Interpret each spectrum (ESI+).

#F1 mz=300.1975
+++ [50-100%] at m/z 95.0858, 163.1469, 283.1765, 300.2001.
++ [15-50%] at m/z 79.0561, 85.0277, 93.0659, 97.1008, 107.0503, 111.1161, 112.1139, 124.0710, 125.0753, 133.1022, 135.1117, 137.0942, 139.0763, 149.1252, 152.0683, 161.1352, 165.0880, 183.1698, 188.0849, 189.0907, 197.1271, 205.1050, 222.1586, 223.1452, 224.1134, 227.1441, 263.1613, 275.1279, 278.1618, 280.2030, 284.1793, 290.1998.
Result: Ion formula probably C16H30NO2S+. This scan alone may not settle the call. RT 330 s.

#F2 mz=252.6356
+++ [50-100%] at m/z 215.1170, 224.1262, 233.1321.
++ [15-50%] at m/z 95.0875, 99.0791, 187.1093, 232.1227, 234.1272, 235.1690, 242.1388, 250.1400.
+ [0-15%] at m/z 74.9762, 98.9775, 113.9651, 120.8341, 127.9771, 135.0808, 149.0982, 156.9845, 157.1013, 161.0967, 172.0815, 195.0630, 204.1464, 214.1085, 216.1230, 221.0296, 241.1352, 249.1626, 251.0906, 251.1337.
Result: No confident formula. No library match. RT 323 s.

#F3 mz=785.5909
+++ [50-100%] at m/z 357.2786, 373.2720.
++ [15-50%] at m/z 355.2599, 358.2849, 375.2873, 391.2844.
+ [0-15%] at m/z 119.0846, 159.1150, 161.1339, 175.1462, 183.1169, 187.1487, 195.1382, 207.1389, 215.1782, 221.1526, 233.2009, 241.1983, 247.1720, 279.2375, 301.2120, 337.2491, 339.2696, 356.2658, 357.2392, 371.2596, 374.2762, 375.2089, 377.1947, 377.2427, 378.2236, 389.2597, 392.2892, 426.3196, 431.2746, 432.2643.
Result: Ion formula C48H81O8+; adduct and structure open. This scan alone may not settle the call. RT 343 s.

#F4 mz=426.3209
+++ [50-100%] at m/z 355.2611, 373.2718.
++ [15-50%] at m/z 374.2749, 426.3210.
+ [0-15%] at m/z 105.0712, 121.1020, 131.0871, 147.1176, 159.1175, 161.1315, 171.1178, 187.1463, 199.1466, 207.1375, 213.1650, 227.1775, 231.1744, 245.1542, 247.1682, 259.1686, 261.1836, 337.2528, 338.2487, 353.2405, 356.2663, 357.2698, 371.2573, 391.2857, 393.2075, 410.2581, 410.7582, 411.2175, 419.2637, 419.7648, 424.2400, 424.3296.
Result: Ion formula C24H44NO5+; adduct and structure open. This scan alone may not settle the call. RT 333 s.

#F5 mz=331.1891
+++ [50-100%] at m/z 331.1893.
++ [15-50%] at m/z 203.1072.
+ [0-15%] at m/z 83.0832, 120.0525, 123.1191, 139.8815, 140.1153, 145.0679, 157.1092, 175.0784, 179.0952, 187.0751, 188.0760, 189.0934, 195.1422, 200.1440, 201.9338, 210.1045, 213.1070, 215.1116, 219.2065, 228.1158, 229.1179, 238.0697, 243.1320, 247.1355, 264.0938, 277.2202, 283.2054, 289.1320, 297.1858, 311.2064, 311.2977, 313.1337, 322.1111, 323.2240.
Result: Ion formula probably C20H27O4+. RT 324 s.

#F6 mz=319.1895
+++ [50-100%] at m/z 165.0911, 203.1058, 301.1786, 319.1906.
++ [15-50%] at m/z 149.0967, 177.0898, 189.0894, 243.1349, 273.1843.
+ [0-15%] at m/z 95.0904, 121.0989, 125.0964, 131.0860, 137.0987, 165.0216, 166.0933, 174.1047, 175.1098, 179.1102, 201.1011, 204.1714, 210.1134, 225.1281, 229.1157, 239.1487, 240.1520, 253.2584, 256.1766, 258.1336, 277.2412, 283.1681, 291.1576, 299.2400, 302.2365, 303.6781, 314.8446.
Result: Ion formula C19H27O4+; adduct and structure open. RT 330 s.

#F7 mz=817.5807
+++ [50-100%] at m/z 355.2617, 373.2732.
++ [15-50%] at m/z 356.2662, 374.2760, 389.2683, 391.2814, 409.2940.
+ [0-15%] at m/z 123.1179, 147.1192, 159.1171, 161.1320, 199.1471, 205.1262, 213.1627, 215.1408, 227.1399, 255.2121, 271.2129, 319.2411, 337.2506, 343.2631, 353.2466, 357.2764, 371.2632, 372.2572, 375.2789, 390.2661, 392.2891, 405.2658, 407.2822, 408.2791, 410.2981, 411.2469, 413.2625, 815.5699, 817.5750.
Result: Ion formula C48H81O10+; adduct and structure open. This scan alone may not settle the call. Estimated probability 0.91. RT 331 s.
Assigned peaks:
159.1171 C12H15+
255.2121 C19H27+
353.2466 C24H33O2+
373.2732 C24H37O3+
389.2683 C24H37O4+
409.2940 C24H41O5+
Structure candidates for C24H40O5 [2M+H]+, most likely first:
Muricholic acid, CC(CCC(=O)O)C1CCC2C3C(O)C(O)C4CC(O)CCC4(C)C3CCC12C (0.14)
3beta,5alpha,6beta-Trihydroxycholan-24-oic Acid, CC(CCC(=O)O)C1CCC2C3CC(O)C4(O)CC(O)CCC4(C)C3CCC12C (0.03)
other (0.83)

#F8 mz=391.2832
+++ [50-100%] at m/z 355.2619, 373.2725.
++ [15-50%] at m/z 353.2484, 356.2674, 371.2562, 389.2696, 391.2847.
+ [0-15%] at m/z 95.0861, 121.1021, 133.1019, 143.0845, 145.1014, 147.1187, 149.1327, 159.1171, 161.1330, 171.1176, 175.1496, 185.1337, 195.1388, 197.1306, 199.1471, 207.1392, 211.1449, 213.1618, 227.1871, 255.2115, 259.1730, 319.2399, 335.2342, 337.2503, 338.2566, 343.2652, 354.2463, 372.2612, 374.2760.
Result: Ion formula C24H39O4+; adduct and structure open. RT 325 s.

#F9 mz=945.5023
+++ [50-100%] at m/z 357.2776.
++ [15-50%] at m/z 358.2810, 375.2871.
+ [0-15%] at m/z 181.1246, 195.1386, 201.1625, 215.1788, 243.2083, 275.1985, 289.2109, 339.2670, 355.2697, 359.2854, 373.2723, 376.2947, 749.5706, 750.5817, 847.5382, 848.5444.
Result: Ion formula probably C48H81O14S2+. This scan alone may not settle the call. Estimated probability 0.77. RT 329 s.
Assigned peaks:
215.1788 C16H23+
357.2776 C24H37O2+
847.5382 C48H79O10S+

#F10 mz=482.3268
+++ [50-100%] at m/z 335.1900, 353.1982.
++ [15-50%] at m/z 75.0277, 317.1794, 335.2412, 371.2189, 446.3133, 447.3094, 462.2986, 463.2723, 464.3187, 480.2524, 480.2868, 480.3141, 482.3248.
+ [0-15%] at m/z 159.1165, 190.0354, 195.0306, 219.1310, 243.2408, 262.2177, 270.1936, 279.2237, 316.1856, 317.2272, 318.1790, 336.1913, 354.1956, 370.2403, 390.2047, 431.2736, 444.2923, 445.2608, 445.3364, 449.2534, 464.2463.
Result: Ion formula probably C27H48NO4S+. This scan alone may not settle the call. Much of the strong signal is not assigned to this ion. RT 323 s.

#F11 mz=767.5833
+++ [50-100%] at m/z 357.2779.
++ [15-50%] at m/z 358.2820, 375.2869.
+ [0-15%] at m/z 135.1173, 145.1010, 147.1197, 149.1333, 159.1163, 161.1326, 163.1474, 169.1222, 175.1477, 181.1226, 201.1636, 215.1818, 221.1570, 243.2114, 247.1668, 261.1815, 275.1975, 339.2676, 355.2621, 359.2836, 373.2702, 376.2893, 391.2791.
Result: Tentatively CC(CCC(=O)OC1CCC2(C)C(CCC3C2CC(O)C2(C)C(C(C)CCC(=O)O)CCC32)C1)C1CCC2C3CCC4CC(O)CCC4(C)C3CC(O)C12C or a related isomer (C48H78O7, [M+H]+). Class: Steroids and steroid derivatives. Estimated probability 0.52. RT 352 s.
Assigned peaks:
161.1326 C12H17+
243.2114 C18H27+
339.2676 C24H35O+
357.2779 C24H37O2+
Structure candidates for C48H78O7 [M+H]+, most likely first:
CC(CCC(=O)OC1CCC2(C)C(C1)CC(O)C1C2CCC2(C)C(C(C)CCC(=O)O)CCC12)C1CCC2C3C(O)CC4CC(O)CCC4(C)C3CCC12C (0.12)
CC(CCC(=O)OC1CCC2(C)C(CCC3C2CC(O)C2(C)C(C(C)CCC(=O)O)CCC32)C1)C1CCC2C3CCC4CC(O)CCC4(C)C3CC(O)C12C (0.08)
CC(CCC(=O)O)C1CCC2C3C(O)CC4CC(OC(=O)CCC(C)C5CCC6C7CCC8CC(O)CCC8(C)C7CC(O)C56C)CCC4(C)C3CCC12C (0.03)
CC(CCC(=O)OC1CCC2(C)C(C1)CC(O)C1C2CCC2(C)C(C(C)CCC(=O)O)CCC12)C1CCC2C3CC(O)C4CC(O)CCC4(C)C3CCC12C (0.03)
CC(CCC(=O)OC1CC2CC(O)CCC2(C)C2CCC3(C)C(C(C)CCC(=O)O)CCC3C12)C1CCC2C3C(O)CC4CC(O)CCC4(C)C3CCC12C (0.03)
other (0.71)

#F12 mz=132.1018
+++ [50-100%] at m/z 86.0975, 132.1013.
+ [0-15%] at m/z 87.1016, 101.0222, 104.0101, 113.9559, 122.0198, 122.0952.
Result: Ion formula C6H14NO2+; adduct and structure open. This scan alone may not settle the call. RT 330 s.

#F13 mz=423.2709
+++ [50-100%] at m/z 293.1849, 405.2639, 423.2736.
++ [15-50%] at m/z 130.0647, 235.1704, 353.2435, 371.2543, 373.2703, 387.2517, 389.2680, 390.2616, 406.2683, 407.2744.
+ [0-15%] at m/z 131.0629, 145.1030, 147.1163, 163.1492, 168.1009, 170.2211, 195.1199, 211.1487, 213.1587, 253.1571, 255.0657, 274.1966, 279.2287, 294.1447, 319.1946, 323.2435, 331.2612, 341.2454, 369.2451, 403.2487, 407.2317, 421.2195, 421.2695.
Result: Mass differences fit 2 H2O to 387.2517. Fragments with one fitting formula: 147.1163 C11H15+, 130.0647 C9H8N+. Often a marker: 130.0647 (indole methylene); isomers are possible. No confident formula. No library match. RT 330 s.

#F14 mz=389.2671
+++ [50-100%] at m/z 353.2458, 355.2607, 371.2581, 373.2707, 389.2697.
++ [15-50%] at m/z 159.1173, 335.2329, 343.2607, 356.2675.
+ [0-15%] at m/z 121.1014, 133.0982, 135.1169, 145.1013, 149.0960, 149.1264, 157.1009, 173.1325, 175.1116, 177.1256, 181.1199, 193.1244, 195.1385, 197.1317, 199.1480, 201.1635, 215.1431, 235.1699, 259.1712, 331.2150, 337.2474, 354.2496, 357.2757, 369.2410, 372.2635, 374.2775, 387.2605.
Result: Ion formula C24H37O4+; adduct and structure open. This scan alone may not settle the call. RT 329 s.

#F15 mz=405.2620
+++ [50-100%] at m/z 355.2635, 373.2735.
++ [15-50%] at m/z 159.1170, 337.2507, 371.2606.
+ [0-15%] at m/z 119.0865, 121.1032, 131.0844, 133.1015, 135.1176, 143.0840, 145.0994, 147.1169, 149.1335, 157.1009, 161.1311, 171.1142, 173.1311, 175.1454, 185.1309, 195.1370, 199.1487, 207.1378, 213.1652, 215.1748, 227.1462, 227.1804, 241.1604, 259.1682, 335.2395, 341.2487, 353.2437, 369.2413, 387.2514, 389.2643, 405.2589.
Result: Ion formula C24H37O5+; adduct and structure open. This scan alone may not settle the call. RT 327 s.

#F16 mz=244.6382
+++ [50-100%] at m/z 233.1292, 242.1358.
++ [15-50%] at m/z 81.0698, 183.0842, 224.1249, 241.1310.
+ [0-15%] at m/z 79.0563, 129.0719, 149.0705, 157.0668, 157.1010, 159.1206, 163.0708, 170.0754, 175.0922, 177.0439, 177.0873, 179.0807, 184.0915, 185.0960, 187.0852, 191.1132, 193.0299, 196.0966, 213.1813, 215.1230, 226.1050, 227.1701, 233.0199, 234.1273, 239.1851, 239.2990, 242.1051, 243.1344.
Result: No confident formula. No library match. RT 339 s.

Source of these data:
Organism or sample type: Mus musculus
Instrument: maXis
Preparation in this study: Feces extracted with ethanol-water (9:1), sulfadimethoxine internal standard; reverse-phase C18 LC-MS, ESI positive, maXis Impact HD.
Sample: health: NASH driven HCC, TGFbrko; extract: ethanol-water (9:1); strain: FVB; material: feces; time: 5 months; antibiotics: none; treatment: high-fat diet; method: reverse phase C18, ESI positive, maXis Impact HD
Dataset: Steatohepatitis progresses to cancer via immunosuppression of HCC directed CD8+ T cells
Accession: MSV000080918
